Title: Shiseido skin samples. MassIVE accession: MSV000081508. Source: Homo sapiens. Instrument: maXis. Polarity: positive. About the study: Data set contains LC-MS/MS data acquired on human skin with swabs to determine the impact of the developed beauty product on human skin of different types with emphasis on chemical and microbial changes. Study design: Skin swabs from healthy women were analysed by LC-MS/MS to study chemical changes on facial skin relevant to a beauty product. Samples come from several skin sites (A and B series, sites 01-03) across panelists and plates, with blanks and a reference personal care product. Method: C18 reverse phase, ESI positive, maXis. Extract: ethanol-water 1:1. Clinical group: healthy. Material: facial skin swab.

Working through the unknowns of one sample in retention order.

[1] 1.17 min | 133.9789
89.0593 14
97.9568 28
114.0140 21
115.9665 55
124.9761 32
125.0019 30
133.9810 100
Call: Reads as inorganic or metal-containing ion. (p = 0.80)

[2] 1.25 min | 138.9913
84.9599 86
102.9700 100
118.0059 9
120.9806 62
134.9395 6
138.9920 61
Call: Probably not a sample metabolite as such: calcium adduct ion, CaCH7O5+. (p = 0.79)

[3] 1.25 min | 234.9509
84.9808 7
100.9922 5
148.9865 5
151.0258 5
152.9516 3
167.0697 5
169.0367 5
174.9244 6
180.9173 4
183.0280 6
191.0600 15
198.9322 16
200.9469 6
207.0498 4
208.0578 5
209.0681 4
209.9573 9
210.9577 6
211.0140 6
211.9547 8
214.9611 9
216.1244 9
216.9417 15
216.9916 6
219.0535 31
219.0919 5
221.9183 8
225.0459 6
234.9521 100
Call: Reads as inorganic or metal-containing ion. A better scan would help confirm this. (p = 0.74)

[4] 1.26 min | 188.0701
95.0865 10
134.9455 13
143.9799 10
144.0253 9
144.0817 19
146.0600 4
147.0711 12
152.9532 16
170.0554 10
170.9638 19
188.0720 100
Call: Composition C11H10NO2+; not identified further. A better scan would help confirm this.

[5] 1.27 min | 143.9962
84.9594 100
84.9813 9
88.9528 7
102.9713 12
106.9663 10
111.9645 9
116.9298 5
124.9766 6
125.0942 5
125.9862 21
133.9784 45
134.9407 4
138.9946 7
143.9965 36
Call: Reads as inorganic or metal-containing ion. (p = 0.80)

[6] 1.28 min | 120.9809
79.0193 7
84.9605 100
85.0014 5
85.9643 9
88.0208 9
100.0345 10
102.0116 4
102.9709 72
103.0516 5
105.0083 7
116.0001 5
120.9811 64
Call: Mass differences fit H2O to 102.9709, 2 H2O to 84.9605. No confident formula. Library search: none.

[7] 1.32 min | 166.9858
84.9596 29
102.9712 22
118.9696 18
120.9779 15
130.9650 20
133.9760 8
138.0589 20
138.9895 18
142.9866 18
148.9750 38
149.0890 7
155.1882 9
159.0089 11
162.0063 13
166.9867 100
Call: Reads as inorganic or metal-containing ion. A better scan would help confirm this. (p = 0.71)

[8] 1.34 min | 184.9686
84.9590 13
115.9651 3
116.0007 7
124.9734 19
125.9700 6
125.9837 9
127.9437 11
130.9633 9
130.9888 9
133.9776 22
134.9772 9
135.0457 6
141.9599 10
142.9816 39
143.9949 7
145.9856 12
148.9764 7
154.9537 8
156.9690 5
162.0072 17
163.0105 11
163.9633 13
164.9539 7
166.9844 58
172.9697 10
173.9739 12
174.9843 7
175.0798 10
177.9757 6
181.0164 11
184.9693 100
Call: Reads as inorganic or metal-containing ion. A better scan would help confirm this. (p = 0.75)

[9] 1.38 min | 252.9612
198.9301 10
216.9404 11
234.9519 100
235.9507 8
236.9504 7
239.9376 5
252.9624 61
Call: Reads as inorganic or metal-containing ion. (p = 0.80)

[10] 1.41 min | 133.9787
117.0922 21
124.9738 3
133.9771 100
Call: Reads as inorganic or metal-containing ion. A better scan would help confirm this. (p = 0.66)

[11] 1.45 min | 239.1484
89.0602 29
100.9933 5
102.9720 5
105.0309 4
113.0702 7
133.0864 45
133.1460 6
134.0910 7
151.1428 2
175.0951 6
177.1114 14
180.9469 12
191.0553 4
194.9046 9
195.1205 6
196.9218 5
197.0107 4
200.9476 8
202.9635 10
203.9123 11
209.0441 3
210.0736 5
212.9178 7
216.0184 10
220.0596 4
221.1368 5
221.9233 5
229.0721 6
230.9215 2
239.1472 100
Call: Ion formula probably C10H23O6+.

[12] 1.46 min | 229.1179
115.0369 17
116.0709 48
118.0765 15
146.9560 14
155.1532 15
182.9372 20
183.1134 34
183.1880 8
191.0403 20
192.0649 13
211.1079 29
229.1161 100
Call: Ion formula probably C10H17N2O4+.

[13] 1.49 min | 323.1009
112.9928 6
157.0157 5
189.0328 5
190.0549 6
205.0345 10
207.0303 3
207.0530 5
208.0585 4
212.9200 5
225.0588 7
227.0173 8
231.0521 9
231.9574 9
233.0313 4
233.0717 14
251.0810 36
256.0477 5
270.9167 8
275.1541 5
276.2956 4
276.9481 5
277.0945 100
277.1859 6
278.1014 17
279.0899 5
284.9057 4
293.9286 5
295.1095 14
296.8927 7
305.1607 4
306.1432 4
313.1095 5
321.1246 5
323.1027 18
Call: Ion formula probably C18H15N2O4+. A better scan would help confirm this. (p = 0.73).
Peak assignments: 323.1027 C18H15N2O4+ precursor; 295.1095 C17H15N2O3+ (loss of CO); 277.0945 C17H13N2O2+ (loss of CH2O2); 251.0810 C15H11N2O2+ (loss of C3H4O2); 233.0717 C15H9N2O+ (loss of C3H6O3); 208.0585 C10H10NO4+ (loss of C8H5N)

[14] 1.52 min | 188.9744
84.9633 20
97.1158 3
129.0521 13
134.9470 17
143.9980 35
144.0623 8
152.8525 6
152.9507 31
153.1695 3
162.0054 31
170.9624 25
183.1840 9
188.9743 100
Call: Reads as inorganic or metal-containing ion. (p = 0.80)

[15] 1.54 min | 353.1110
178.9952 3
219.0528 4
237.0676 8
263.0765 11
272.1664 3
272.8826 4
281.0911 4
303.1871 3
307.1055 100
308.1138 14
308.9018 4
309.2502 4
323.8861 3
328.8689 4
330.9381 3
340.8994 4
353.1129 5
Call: Ion formula probably C19H17N2O5+. A better scan would help confirm this. (p = 0.68).
Peak assignments: 353.1129 C19H17N2O5+ precursor; 307.1055 C18H15N2O3+ (loss of CH2O2); 281.0911 C16H13N2O3+ (loss of C3H4O2); 237.0676 C14H9N2O2+ (loss of C5H8O3)

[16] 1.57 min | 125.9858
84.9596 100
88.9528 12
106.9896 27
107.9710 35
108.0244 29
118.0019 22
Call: Reads as inorganic or metal-containing ion. A better scan would help confirm this. (p = 0.64)
